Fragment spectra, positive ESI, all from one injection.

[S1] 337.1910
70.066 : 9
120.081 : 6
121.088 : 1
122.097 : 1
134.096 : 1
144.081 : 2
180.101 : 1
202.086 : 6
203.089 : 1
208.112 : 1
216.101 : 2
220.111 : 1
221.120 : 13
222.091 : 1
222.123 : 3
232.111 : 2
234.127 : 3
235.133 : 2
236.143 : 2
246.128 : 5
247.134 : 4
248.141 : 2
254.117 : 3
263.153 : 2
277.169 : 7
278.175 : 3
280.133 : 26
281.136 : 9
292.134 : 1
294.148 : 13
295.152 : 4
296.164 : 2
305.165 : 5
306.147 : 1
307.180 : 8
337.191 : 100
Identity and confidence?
Low-mass fragments fit 144.081 C10H10N+, 120.081 C8H10N+, 70.066 C4H8N+. Often a marker: 120.081 (phenylalanine immonium), 70.066 (proline immonium); isomers are possible. No confident formula. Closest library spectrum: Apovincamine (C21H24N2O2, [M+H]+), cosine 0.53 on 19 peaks; too weak to name it. Observed at 163 s.

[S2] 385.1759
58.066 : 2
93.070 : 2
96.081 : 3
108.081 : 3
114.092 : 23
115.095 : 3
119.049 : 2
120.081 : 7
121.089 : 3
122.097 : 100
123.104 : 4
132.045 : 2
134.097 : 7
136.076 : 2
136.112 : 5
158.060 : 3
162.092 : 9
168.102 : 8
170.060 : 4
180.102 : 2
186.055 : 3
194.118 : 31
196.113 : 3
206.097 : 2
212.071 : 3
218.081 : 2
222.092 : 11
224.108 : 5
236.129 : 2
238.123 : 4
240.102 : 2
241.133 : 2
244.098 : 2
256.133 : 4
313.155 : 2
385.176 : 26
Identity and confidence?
Low-mass fragments fit 134.097 C9H12N+, 122.097 C8H12N+, 114.092 C6H12NO+. No confident formula. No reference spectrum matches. Observed at 163 s.

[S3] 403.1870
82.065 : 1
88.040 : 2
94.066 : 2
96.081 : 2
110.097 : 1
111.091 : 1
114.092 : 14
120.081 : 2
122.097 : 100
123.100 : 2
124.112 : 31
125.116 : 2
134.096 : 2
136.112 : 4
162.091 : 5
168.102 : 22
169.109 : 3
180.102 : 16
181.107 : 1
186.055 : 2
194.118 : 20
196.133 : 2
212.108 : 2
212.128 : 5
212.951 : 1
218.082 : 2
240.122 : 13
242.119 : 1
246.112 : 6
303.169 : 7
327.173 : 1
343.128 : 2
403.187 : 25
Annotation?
Low-mass fragments fit 124.112 C8H14N+, 122.097 C8H12N+, 114.092 C6H12NO+. No confident formula. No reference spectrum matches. Observed at 163 s.

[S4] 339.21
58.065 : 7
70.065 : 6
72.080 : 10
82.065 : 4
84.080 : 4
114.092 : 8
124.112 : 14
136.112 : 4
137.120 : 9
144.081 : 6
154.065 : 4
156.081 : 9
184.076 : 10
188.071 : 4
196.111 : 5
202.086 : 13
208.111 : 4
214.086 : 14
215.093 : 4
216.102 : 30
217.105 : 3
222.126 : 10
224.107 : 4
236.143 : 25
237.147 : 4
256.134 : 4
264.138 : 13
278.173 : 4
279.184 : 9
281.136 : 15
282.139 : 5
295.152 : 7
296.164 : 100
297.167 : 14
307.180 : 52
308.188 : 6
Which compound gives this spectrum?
Low-mass fragments fit 124.112 C8H14N+, 114.092 C6H12NO+, 72.080 C4H10N+. No confident formula. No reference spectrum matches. Observed at 164 s.

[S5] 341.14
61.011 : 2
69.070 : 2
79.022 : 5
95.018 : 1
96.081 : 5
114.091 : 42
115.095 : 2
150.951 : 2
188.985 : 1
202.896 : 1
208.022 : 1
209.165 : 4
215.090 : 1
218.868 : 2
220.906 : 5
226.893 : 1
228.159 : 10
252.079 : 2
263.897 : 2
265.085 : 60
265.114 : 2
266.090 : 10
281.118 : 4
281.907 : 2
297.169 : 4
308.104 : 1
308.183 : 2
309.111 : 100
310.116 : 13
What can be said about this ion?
Low-mass fragments fit 114.091 C6H12NO+, 96.081 C6H10N+. No confident formula. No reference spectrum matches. Observed at 167 s.

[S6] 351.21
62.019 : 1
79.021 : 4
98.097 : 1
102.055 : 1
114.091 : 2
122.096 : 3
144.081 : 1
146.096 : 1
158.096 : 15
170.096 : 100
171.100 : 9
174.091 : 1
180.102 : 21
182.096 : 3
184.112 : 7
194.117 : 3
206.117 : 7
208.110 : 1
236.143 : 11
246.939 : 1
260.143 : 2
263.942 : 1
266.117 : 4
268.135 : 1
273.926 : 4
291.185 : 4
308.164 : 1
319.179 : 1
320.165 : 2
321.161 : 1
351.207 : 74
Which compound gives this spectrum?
Low-mass fragments fit 158.096 C11H12N+. No confident formula. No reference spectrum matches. Observed at 176 s.

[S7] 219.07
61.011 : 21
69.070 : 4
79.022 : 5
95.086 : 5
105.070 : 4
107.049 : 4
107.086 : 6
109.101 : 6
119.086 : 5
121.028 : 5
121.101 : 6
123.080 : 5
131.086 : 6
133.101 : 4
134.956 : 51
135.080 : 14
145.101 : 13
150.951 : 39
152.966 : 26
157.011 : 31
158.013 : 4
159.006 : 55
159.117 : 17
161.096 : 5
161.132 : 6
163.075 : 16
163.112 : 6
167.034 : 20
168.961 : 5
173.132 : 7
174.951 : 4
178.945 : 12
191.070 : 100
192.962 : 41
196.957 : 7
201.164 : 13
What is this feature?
Low-mass fragments fit 145.101 C11H13+, 131.086 C10H11+, 107.086 C8H11+. No confident formula. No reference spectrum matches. Observed at 181 s.

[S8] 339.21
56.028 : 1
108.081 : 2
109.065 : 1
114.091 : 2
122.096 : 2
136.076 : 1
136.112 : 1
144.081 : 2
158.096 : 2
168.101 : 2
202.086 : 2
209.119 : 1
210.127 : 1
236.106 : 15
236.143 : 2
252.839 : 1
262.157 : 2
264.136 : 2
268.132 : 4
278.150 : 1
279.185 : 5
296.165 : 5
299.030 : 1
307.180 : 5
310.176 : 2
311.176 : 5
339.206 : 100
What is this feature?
Low-mass fragments fit 122.096 C8H12N+, 114.091 C6H12NO+, 108.081 C7H10N+. No confident formula. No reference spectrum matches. Observed at 185 s.

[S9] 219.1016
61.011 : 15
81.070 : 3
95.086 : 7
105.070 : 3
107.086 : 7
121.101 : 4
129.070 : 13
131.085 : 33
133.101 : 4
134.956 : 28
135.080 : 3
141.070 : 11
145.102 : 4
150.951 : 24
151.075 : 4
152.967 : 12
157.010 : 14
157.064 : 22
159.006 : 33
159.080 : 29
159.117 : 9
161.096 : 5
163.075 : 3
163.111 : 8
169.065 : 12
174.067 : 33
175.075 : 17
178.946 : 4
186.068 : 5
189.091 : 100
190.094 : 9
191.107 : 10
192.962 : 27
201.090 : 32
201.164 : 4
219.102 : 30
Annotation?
Low-mass fragments fit 141.070 C11H9+, 131.085 C10H11+, 129.070 C10H9+. No confident formula. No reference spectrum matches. Observed at 191 s.

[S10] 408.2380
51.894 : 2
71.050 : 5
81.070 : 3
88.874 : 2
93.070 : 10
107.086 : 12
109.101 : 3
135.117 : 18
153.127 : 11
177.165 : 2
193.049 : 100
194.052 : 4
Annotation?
Low-mass fragments fit 153.127 C10H17O+, 135.117 C10H15+, 107.086 C8H11+. No confident formula. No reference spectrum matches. Observed at 198 s.

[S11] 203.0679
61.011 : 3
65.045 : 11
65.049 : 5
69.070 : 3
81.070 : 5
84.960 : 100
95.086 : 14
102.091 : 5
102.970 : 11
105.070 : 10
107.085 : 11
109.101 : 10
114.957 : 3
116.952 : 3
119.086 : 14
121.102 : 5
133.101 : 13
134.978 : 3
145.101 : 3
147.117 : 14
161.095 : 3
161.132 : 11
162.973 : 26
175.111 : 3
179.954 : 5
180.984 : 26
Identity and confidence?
Low-mass fragments fit 119.086 C9H11+, 107.085 C8H11+, 95.086 C7H11+. No confident formula. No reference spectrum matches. Observed at 205 s.

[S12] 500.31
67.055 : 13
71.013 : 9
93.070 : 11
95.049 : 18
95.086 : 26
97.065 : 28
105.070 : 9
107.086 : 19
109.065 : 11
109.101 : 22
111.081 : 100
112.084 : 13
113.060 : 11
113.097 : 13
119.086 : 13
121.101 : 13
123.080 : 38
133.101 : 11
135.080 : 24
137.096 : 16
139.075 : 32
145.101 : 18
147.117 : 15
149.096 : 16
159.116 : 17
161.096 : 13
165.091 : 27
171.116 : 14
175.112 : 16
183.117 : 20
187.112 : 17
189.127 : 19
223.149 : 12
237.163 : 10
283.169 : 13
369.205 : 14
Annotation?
Low-mass fragments fit 123.080 C8H11O+, 111.081 C7H11O+, 97.065 C6H9O+. No confident formula. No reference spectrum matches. Observed at 209 s.

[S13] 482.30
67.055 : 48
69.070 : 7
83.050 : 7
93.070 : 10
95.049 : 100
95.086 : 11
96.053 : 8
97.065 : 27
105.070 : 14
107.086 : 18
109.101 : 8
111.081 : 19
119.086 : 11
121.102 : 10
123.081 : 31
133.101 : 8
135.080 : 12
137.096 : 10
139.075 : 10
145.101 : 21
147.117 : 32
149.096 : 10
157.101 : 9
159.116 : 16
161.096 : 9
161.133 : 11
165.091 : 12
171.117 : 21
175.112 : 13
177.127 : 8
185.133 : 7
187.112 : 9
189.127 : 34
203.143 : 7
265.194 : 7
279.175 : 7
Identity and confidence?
Ion formula probably C30H41O5+. What was isolated is the M+1 isotope of that ion. Observed at 209 s.

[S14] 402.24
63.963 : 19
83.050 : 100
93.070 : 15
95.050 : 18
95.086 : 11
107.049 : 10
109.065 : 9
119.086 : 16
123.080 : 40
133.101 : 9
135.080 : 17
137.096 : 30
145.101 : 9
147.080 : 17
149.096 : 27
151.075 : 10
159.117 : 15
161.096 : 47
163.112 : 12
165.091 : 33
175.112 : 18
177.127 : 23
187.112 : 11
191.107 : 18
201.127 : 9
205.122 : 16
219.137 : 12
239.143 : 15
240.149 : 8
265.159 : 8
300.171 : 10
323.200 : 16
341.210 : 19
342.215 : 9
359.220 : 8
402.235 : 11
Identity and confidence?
Low-mass fragments fit 137.096 C9H13O+, 123.080 C8H11O+, 83.050 C5H7O+. No confident formula. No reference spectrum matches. Observed at 210 s.

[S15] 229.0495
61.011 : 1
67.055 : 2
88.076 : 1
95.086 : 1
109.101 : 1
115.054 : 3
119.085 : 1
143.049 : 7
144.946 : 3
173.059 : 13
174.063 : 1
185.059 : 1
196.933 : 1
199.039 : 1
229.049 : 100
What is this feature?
Low-mass fragments fit 115.054 C9H7+, 88.076 C4H10NO+, 67.055 C5H7+. No confident formula. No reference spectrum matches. Observed at 216 s.

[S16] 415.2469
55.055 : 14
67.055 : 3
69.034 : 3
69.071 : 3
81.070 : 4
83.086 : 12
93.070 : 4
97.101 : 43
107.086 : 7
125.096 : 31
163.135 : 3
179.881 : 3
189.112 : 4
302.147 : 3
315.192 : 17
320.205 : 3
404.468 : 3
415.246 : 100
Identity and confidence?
Low-mass fragments fit 125.096 C8H13O+, 97.101 C7H13+, 55.055 C4H7+. No confident formula. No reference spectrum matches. Observed at 220 s.

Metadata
Organism or sample type: Euphorbiaceae
Instrument: Q-Exactive Plus
Preparation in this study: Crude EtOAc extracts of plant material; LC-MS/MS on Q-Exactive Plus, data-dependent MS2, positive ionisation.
Setting: New Caledonia
Method: Q-Exactive Plus, ddMS2, positive mode
Extract: ethyl acetate
Material: plant crude extract
Study: New Caledonian Euphorbiaceae part2
